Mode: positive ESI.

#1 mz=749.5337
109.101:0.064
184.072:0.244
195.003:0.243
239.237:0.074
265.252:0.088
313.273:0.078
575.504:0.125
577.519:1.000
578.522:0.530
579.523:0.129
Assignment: Ion C40H78O10P+, likely [M+H]+ of C40H77O10P; structure open. Eluted at 9.1 min.

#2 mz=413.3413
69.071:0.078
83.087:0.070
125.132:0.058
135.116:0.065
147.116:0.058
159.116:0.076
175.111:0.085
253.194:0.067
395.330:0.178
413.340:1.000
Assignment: Composition C28H45O2+; not identified further. This scan alone may not settle the call. Eluted at 9.5 min.

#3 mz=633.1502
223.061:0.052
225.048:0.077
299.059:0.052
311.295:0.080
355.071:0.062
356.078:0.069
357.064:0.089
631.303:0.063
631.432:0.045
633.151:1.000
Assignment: Reads as siloxane background ion. This scan alone may not settle the call. Eluted at 9.6 min.

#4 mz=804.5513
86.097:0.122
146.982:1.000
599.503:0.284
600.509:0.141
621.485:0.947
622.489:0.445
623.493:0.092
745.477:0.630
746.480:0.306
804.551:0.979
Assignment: A weak lead: PC 36:4, C44H80NO8P, [M+Na]+. Eluted at 9.2 min.
Peaks: 86.097: C5H12N+; 146.982: C2H5NaO4P+; 745.477: C41H71NaO8P+; 804.551: precursor

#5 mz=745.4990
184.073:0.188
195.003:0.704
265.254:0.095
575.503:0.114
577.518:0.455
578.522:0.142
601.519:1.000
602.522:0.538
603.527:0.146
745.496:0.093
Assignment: Tentative composition C38H75NaO10P+. Eluted at 9.1 min.
Peaks: 184.073: C9H12O4+•; 195.003: C3H9NaO6P+; 601.519: C37H70NaO4+; 745.496: precursor

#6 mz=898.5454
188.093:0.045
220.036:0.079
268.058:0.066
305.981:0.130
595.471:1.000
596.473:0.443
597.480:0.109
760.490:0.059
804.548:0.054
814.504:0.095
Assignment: Tentative composition C47H81NO13P+. Eluted at 9.4 min.
Peaks: 188.093: C8H14NO4+; 268.058: C8H15NO7P+; 814.504: C46H73NO9P+

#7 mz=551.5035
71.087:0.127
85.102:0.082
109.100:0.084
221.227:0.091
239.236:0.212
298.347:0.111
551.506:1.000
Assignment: Composition C35H67O4+; not identified further. Eluted at 8.9 min.

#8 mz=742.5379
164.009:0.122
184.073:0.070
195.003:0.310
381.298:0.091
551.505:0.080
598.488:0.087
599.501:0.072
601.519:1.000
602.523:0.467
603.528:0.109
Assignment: Composition C41H77NO8P+; not identified further. Eluted at 9.1 min.

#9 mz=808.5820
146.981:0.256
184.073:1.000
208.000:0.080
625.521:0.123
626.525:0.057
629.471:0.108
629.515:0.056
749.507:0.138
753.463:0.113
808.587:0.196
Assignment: Tentative composition C44H84NNaO8P+. Class: Glycerophospholipids. Another ion of the same compound would help confirm this. Eluted at 8.8 min.
Peaks: 625.521: C41H69O4+; 808.587: precursor

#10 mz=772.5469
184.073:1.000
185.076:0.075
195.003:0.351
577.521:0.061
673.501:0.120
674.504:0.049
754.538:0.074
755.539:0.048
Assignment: A weak lead: PC 34:3;O, C42H78NO9P, [M+H]+. This scan alone may not settle the call. Eluted at 9.3 min.
Peaks: 184.073: C5H15NO4P+; 577.521: C37H69O4+; 754.538: C42H77NO8P+

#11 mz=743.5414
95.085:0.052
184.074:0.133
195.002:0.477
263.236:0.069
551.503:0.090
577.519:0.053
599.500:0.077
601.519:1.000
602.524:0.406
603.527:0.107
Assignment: Composition C41H77NO8P+; not identified further. Class: Glycerophospholipids. What was isolated is the M+1 isotope of that ion. Eluted at 9.1 min.

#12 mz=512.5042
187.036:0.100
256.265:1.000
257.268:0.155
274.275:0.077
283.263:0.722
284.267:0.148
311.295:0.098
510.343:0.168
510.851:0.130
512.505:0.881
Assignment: Composition C32H66NO3+; not identified further. This scan alone may not settle the call. Eluted at 9.6 min.
Peaks: 256.265: C16H34NO+; 274.275: C16H36NO2+; 283.263: C18H35O2+; 311.295: C20H39O2+; 512.505: precursor

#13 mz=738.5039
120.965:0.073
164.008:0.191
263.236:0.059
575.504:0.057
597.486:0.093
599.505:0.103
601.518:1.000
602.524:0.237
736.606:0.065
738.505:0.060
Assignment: Tentative composition C39H74NNaO8P+. Class: Glycerophospholipids. Eluted at 9.4 min.
Peaks: 164.008: C6H5NaO4+•; 601.518: C37H70NaO4+; 738.505: precursor

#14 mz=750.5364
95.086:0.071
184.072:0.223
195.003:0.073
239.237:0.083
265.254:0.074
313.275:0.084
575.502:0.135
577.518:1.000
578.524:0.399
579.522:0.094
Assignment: Tentative composition C40H78O10P+. Eluted at 9.0 min.

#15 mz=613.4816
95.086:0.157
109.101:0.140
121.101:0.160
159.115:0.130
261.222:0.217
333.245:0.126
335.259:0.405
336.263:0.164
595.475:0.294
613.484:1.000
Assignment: Tentative composition C39H65O5+. Eluted at 9.1 min.
Peaks: 95.086: C7H11+; 109.101: C8H13+; 121.101: C9H13+; 261.222: C18H29O+; 335.259: C21H35O3+; 595.475: C39H63O4+; 613.484: precursor

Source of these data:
Source given for the study: food metagenome
Mass spectrometer: maXis
Preparation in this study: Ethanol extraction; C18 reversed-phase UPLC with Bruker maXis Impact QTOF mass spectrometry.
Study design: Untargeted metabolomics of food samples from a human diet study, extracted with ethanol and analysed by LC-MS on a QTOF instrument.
Material: food
Extract: ethanol
Method: C18 RP-UPLC, Bruker maXis Impact QTOF
Dataset: ONR - Human Diet - QTOF
